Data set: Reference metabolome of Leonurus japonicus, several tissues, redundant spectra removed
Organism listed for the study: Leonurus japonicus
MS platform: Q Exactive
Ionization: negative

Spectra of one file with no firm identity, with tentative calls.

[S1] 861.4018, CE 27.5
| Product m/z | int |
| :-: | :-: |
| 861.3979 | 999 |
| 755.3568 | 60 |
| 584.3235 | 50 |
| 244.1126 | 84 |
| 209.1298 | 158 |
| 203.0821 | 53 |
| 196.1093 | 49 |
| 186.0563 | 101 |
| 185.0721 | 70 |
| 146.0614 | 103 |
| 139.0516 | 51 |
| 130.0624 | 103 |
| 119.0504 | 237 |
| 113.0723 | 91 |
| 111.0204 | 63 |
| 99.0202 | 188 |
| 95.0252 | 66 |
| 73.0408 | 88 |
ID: Low-mass fragments fit 139.0516 C6H7N2O2-, 113.0723 C5H9N2O-, 111.0204 C4H3N2O2-, 99.0202 C3H3N2O2-, 95.0252 C4H3N2O-, 73.0408 C2H5N2O-. No confident formula. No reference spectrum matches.

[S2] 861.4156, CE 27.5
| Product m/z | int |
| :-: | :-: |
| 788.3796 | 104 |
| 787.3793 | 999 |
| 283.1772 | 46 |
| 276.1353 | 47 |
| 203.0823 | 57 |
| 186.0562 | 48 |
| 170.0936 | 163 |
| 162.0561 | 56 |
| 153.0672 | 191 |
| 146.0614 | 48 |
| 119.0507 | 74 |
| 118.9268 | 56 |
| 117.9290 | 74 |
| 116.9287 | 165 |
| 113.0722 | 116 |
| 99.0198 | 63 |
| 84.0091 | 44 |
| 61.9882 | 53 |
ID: Low-mass fragments fit 170.0936 C7H12N3O2-, 153.0672 C7H9N2O2-, 113.0722 C5H9N2O-, 99.0198 C3H3N2O2-. No confident formula. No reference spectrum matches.

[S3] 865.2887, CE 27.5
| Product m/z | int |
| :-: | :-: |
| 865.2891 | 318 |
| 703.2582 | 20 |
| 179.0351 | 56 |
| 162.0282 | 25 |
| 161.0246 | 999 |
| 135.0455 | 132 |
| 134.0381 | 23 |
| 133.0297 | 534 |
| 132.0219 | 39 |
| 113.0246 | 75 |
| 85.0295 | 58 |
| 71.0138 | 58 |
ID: Low-mass fragments fit 113.0246 C5H5O3-, 85.0295 C4H5O2-, 71.0138 C3H3O2-. No confident formula. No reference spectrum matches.
